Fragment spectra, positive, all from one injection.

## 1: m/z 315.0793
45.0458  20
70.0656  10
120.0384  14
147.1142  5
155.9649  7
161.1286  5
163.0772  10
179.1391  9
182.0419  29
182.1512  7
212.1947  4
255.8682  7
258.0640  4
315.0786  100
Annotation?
Fragments: 182.0419 C6H9NNaO4+, 70.0656 C4H8N+. [M+Na]+ of C10H16N2O8; a weak lead is EDTA, O=C(O)CN(CCN(CC(=O)O)CC(=O)O)CC(=O)O or something close to it.

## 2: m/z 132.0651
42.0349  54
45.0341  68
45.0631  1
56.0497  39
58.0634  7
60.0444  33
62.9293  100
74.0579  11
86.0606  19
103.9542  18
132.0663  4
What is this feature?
Losses from the precursor: CH2O2 to 86.0606. C5H10NO3+; most likely C5H9NO3 as [M+H]+. No structure assigned.

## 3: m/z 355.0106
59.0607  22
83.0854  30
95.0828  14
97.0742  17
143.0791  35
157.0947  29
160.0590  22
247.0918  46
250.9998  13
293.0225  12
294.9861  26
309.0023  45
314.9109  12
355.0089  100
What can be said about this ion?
By mass alone: 83.0854 C6H11+, 59.0607 C2H7N2+.

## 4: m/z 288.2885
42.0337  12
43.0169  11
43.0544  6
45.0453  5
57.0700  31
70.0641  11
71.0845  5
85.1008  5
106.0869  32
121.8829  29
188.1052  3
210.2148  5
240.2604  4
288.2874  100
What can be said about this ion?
The ion is C17H38NO2+.
Structure candidates for C17H34O2 [M+NH4]+, most likely first: Methyl hexadecanoate, CCCCCCCCCCCCCCCC(=O)OC, p=0.30 | FA 17:0, CCCCCCCCCCCCCCCCC(=O)O, p=0.11 | other, p=0.59

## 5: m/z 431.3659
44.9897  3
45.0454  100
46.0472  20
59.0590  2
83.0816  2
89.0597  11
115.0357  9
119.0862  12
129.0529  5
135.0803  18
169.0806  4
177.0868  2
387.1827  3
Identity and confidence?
By mass alone: 119.0862 C9H11+, 89.0597 C4H9O2+.

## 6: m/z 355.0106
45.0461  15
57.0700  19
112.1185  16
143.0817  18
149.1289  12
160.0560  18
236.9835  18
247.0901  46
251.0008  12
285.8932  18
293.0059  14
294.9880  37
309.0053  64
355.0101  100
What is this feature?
Losses from the precursor: CH2O2 to 309.0053. By mass alone: 57.0700 C4H9+. Ranked ion formulas (unconfirmed): C14H16BrN2O2S+ (score 0.36, explains 61%).

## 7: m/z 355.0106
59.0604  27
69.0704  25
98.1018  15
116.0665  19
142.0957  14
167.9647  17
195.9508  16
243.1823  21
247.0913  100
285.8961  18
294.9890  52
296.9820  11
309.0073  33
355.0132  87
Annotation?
Losses from the precursor: C2H4O2 to 294.9890. By mass alone: 69.0704 C5H9+, 59.0604 C2H7N2+.

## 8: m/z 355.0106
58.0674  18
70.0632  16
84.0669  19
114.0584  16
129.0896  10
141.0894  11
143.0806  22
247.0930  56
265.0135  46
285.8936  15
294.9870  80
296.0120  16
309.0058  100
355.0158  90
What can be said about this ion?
Losses from the precursor: CH2O2 to 309.0058. By mass alone: 143.0806 C6H11N2O2+.

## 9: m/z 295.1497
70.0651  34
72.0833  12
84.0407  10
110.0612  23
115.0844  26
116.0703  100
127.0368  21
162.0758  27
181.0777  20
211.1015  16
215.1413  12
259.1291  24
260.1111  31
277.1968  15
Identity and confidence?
Losses from the precursor: 2 H2O to 259.1291. C11H23N2O7+; most likely C11H22N2O7 as [M+H]+. No structure assigned. A better scan would help confirm this.

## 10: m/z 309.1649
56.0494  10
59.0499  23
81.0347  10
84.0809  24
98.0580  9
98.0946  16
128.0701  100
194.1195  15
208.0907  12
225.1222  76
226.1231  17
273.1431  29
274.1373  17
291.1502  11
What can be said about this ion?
Losses from the precursor: 2 H2O to 273.1431. [M+H]+ of C12H24N2O7; best candidate, uncertain: fructosyl-lysine, NC(CCCCNCC(=O)C(O)C(O)C(O)CO)C(=O)O. Likely class: Carboxylic acids and derivatives.
Structure candidates for C12H24N2O7 [M+H]+, most likely first: fructosyl-lysine, NC(CCCCNCC(=O)C(O)C(O)C(O)CO)C(=O)O, p=0.63 | other, p=0.37

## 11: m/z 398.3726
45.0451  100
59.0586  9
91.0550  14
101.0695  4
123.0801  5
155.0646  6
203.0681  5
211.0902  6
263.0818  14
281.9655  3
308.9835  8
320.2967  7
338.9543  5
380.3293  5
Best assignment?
By mass alone: 91.0550 C7H7+. Ranked ion formulas (unconfirmed): C23H48N3O2+ (score 0.17, explains 37%).

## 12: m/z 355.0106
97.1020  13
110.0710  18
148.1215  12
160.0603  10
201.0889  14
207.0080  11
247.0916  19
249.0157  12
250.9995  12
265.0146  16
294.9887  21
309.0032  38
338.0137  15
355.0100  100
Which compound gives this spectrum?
Losses from the precursor: C2H4O2 to 294.9887. By mass alone: 97.1020 C7H13+.

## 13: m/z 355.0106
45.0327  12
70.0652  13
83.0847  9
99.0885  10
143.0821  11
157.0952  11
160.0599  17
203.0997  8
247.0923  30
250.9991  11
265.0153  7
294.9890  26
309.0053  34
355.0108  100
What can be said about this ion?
Losses from the precursor: CH2O2 to 309.0053, C2H4O2 to 294.9890. By mass alone: 83.0847 C6H11+, 70.0652 C4H8N+, 45.0327 C2H5O+. Often a marker: 70.0652 (proline immonium); isomers are possible.

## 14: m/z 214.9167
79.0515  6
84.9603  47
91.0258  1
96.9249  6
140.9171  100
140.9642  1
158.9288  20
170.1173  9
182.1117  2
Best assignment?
Reads as inorganic or metal-containing ion.

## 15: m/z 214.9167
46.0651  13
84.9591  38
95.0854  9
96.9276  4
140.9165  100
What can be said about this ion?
Reads as inorganic or metal-containing ion.

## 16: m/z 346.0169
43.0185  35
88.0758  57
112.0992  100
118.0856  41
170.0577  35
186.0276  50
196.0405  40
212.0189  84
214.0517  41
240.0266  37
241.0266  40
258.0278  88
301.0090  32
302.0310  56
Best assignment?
By mass alone: 118.0856 C5H12NO2+, 88.0758 C4H10NO+, 43.0185 C2H3O+.

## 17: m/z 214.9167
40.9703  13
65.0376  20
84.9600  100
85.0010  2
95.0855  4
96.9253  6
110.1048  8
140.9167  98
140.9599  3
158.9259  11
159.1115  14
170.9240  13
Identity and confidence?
Reads as inorganic or metal-containing ion.

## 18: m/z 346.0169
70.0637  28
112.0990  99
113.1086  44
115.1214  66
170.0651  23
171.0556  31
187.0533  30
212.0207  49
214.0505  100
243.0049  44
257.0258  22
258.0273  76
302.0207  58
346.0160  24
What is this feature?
Unassigned.

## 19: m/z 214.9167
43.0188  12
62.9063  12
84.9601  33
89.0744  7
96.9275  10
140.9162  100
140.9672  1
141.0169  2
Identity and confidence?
Reads as inorganic or metal-containing ion.

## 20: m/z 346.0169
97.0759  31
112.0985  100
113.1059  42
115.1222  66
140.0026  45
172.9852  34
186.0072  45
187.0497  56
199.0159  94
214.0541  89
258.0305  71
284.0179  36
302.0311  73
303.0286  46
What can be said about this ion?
By mass alone: 115.1222 C6H15N2+, 97.0759 C5H9N2+.

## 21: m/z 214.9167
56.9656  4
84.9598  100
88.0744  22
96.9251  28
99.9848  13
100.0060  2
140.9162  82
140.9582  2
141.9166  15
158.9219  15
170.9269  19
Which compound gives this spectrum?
Reads as inorganic or metal-containing ion.

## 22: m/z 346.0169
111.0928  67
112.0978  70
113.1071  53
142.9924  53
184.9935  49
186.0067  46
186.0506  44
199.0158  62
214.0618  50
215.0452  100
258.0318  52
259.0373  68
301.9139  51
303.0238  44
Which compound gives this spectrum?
By mass alone: 113.1071 C6H13N2+.

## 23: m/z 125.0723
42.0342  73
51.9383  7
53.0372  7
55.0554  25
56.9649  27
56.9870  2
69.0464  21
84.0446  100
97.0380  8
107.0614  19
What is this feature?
Losses from the precursor: H2O to 107.0614. By mass alone: 84.0446 C4H6NO+, 42.0342 C2H4N+. Often a marker: 84.0446 (glutamate or glutamine fragment); isomers are possible.

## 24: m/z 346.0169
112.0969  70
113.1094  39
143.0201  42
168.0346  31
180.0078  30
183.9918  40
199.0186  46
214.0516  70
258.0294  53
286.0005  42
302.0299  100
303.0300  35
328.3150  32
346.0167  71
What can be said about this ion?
Unknown.

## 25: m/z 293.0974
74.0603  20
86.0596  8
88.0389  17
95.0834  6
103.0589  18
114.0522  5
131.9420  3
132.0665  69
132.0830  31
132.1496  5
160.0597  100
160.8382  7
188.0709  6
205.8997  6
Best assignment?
[M+H]+ of C10H16N2O8, probably EDTA, O=C(O)CN(CCN(CC(=O)O)CC(=O)O)CC(=O)O. Likely class: Carboxylic acids and derivatives. A better scan would help confirm this.
Structure candidates for C10H16N2O8 [M+H]+, most likely first: EDTA, O=C(O)CN(CCN(CC(=O)O)CC(=O)O)CC(=O)O, p=0.88 | other, p=0.12

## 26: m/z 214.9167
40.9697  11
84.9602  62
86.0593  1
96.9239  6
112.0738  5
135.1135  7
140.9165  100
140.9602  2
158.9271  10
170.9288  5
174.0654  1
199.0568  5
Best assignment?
Reads as inorganic or metal-containing ion.

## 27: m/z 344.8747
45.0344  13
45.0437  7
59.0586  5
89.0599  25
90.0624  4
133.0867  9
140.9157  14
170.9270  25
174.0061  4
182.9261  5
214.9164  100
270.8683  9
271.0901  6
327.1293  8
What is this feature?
By mass alone: 89.0599 C4H9O2+, 45.0344 C2H5O+. Often a marker: 89.0599 (polyethylene glycol unit); isomers are possible.

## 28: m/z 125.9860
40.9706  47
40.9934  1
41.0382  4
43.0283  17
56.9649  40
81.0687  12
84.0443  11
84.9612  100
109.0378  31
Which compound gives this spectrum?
Reads as inorganic or metal-containing ion.

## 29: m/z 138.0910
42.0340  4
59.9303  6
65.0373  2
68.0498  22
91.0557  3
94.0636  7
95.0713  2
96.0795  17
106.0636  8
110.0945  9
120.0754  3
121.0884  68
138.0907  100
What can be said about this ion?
Losses from the precursor: C2H2O to 96.0795. The ion is C8H12NO+. A better scan would help confirm this.
Structure candidates, most likely first: 2,4,6-Trimethylpyridine 1-oxide, Cc1cc(C)[n+]([O-])c(C)c1 as [M+H]+, p=0.08 | 1-hydroxy-3,4,5-trimethylpyridin-1-ium, Cc1c[n+](O)cc(C)c1C as [M]+, p=0.07 | 1-hydroxy-2,3,6-trimethylpyridin-1-ium, Cc1ccc(C)[n+](O)c1C as [M]+, p=0.05 | other, p=0.80

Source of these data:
Organism or sample type: Homo sapiens
Instrument: 6545 Q-TOF LC/MS
Dataset: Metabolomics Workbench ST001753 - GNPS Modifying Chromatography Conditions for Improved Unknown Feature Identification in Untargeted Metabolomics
